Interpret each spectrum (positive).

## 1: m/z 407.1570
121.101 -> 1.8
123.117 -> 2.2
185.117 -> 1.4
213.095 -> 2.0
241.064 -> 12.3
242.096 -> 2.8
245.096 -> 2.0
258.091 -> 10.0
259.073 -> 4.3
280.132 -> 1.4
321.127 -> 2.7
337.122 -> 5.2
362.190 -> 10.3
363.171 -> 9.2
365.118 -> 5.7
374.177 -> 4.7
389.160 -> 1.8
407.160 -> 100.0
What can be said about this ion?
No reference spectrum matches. Formula: undetermined. By mass alone: 123.117 C9H15+, 121.101 C9H13+. Retention time: 3.1 min.

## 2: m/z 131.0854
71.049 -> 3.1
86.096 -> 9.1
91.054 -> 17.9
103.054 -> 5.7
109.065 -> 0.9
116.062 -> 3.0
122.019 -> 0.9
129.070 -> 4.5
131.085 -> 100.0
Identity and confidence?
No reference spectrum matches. Formula: undetermined. Neutral losses: C2H4 to 103.054. By mass alone: 129.070 C10H9+, 103.054 C8H7+, 91.054 C7H7+. Possible markers: 91.054 (benzyl or tropylium). Retention time: 3.0 min.

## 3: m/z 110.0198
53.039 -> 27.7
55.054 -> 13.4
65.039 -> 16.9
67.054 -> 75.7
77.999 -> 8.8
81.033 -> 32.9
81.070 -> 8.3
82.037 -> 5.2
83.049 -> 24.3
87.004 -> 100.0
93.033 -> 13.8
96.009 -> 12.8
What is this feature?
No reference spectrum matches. Formula: undetermined. By mass alone: 65.039 C5H5+. Retention time: 3.2 min.

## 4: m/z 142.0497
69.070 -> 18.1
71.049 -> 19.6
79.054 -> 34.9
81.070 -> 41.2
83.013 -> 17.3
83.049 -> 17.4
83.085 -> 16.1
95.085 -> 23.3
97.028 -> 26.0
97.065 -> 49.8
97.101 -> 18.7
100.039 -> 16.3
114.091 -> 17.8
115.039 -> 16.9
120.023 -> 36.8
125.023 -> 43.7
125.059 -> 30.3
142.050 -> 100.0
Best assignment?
Best ion formula, uncertain: C6H8NO3+. A better scan would help confirm this. Retention time: 3.2 min.

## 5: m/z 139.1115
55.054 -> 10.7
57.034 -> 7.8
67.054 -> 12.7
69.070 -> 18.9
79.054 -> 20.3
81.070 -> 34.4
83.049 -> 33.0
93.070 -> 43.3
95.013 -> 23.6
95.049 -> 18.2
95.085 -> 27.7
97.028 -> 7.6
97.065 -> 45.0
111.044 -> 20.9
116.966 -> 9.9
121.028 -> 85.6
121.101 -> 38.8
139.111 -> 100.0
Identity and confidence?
Ion C9H15O+, likely [M+H]+ of C9H14O; structure open. Retention time: 3.1 min.
Fragment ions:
  55.054: C4H7+ (loss of C5H8O)
  57.034: C3H5O+ (loss of C6H10)
  67.054: C5H7+ (loss of C4H8O)
  69.070: C5H9+ (loss of C4H6O)
  79.054: C6H7+ (loss of C3H8O)
  81.070: C6H9+ (loss of C3H6O)
  83.049: C5H7O+ (loss of C4H8)
  93.070: C7H9+ (loss of C2H6O)
  95.049: C6H7O+ (loss of C3H8)
  95.085: C7H11+ (loss of C2H4O)
  97.065: C6H9O+ (loss of C3H6)
  121.101: C9H13+ (loss of H2O)
  139.111: precursor

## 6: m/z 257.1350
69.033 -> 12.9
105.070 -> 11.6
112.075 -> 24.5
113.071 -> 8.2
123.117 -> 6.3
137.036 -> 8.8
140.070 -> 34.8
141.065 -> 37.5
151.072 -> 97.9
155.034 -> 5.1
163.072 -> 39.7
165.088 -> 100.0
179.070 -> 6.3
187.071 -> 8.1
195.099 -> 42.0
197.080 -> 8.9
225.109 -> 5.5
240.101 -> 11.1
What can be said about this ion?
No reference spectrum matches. Formula: undetermined. By mass alone: 105.070 C8H9+. Retention time: 3.1 min.

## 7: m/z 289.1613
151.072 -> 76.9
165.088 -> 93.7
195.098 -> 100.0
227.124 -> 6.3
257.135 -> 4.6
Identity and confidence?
[M+H]+ of C10H20N6O4; best candidate, uncertain: COCN(CO)c1nc(N)nc(N(COC)COC)n1. Class: Organooxygen compounds. Retention time: 3.1 min.
Fragment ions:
  195.098: C7H11N6O+ (loss of C3H10O3)
  227.124: C8H15N6O2+ (loss of C2H6O2)
  257.135: C9H17N6O3+ (loss of CH4O)
Candidates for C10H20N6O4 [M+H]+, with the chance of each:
  COCN(CO)c1nc(N)nc(N(COC)COC)n1, p=0.50
  COCNc1nc(NCOC)nc(N(CO)COC)n1, p=0.13
  none of these, p=0.37

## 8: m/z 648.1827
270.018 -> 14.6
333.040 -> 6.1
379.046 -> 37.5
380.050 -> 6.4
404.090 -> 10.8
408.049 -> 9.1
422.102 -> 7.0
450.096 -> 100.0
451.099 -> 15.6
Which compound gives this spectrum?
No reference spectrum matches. Formula candidates: C35H31NNaO10+ (score 0.24, explains 100%). Retention time: 3.1 min.

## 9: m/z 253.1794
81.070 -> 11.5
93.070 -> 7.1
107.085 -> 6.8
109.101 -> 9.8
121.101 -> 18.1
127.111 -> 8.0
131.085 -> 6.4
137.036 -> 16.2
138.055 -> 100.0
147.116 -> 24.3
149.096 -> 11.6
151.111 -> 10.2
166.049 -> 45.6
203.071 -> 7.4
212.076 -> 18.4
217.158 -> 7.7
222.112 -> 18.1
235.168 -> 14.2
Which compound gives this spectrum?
Ion C15H25O3+, likely [M+H]+ of C15H24O3; structure open. Some main peaks are unassigned, so the spectrum may be mixed. Retention time: 3.2 min.

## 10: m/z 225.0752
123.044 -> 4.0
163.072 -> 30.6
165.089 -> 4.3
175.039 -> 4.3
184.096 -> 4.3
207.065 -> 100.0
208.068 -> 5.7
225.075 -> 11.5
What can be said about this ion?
Tentatively Sinapic acid, COc1cc(C=CC(=O)O)cc(OC)c1O or a related isomer (C11H12O5, [M+H]+). Retention time: 3.1 min.
Fragment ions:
  123.044: C7H7O2+ (loss of C4H6O3)
  175.039: C10H7O3+ (loss of CH6O2)
  207.065: C11H11O4+ (loss of H2O)
  225.075: precursor
Candidates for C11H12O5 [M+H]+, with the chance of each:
  Sinapic acid, COc1cc(C=CC(=O)O)cc(OC)c1O, p=0.13
  3-(4-hydroxy-2,5-dimethoxyphenyl)prop-2-enoic acid, COc1cc(C=CC(=O)O)c(OC)cc1O, p=0.08
  3-(3-hydroxy-4,5-dimethoxyphenyl)prop-2-enoic acid, COc1cc(C=CC(=O)O)cc(O)c1OC, p=0.06
  Erinaceolactone F, COc1cc2c(c(O)c1CCO)COC2=O, p=0.03
  none of these, p=0.70

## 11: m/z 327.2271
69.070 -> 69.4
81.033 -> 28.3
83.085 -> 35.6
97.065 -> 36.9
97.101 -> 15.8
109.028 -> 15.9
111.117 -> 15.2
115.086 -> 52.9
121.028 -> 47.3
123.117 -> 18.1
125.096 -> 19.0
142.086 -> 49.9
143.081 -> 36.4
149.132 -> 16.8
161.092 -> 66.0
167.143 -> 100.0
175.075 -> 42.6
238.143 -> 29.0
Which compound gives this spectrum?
Best ion formula, uncertain: C17H31N2O4+. Retention time: 3.2 min.
Fragment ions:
  69.070: C5H9+
  81.033: C5H5O+
  83.085: C6H11+
  97.065: C6H9O+
  97.101: C7H13+
  109.028: C6H5O2+
  111.117: C8H15+
  115.086: C5H11N2O+
  121.028: C7H5O2+
  123.117: C9H15+
  125.096: C8H13O+
  142.086: C7H12NO2+ (loss of C10H19NO2)
  143.081: C6H11N2O2+ (loss of C11H20O2)
  149.132: C11H17+ (loss of C6H14N2O4)
  161.092: C6H13N2O3+ (loss of C11H18O)
  167.143: C11H19O+ (loss of C6H12N2O3)
  175.075: C11H11O2+ (loss of C6H20N2O2)
  238.143: C13H20NO3+ (loss of C4H11NO)

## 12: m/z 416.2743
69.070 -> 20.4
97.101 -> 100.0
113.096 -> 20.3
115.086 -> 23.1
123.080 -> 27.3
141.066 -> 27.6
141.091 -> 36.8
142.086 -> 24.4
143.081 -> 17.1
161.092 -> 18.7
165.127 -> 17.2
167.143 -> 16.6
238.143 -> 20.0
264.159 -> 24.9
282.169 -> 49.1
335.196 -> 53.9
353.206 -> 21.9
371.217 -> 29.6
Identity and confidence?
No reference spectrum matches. Formula candidates: C20H38N3O6+ (score 0.53, explains 95%). The first would be C20H37N3O6 as [M+H]+. Under C20H38N3O6+: fragment formulas: 371.217 C18H31N2O6+, 353.206 C18H29N2O5+, 335.196 C18H27N2O4+, 282.169 C15H24NO4+, 238.143 C13H20NO3+, 167.143 C11H19O+, 165.127 C11H17O+, 161.092 C6H13N2O3+, 143.081 C6H11N2O2+, 142.086 C7H12NO2+, 141.091 C8H13O2+, 141.066 C6H9N2O2+, 123.080 C8H11O+, 115.086 C5H11N2O+, 113.096 C7H13O+, 97.101 C7H13+, 69.070 C5H9+. Neutral losses: C2H7N to 371.217. Retention time: 3.2 min.

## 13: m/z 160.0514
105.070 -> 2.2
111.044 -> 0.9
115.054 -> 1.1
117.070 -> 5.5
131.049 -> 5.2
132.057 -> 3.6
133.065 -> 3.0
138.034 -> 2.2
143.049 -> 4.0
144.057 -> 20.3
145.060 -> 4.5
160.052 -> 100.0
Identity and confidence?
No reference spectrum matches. Formula: undetermined. Neutral losses: CO to 132.057. By mass alone: 115.054 C9H7+. Retention time: 3.2 min.

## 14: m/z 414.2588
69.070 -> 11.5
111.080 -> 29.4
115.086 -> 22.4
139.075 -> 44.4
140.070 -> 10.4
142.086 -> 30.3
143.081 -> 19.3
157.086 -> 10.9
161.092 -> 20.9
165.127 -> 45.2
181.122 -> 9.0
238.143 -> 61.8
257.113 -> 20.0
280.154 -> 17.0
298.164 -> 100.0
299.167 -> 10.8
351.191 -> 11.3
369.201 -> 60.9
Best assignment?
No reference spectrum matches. Formula candidates: C20H36N3O6+ (score 0.73, explains 94%). The first would be C20H35N3O6 as [M+H]+. Under C20H36N3O6+: peaks explained: 369.201 C18H29N2O6+, 351.191 C18H27N2O5+, 298.164 C15H24NO5+, 280.154 C15H22NO4+, 257.113 C11H17N2O5+, 238.143 C13H20NO3+, 181.122 C11H17O2+, 165.127 C11H17O+, 161.092 C6H13N2O3+, 157.086 C8H13O3+, 143.081 C6H11N2O2+, 142.086 C7H12NO2+, 140.070 C7H10NO2+, 139.075 C8H11O2+, 115.086 C5H11N2O+, 111.080 C7H11O+, 69.070 C5H9+. Neutral losses: C2H7N to 369.201. Retention time: 3.1 min.

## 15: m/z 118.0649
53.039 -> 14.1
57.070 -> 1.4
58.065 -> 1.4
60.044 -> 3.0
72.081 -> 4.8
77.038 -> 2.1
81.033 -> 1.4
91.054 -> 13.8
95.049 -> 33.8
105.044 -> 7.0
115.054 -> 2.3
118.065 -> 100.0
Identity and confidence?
Best ion formula, uncertain: C8H8N+. Retention time: 3.2 min.

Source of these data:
Source: Alternaria
Instrument: Q Exactive
Extract: ethyl acetate
Time: 3 weeks
Material: fungal culture extract
Method: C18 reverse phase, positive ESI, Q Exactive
Project: Chemical and Genetic Fungal Diversity
Tags: LCMS, ALTERNARIA
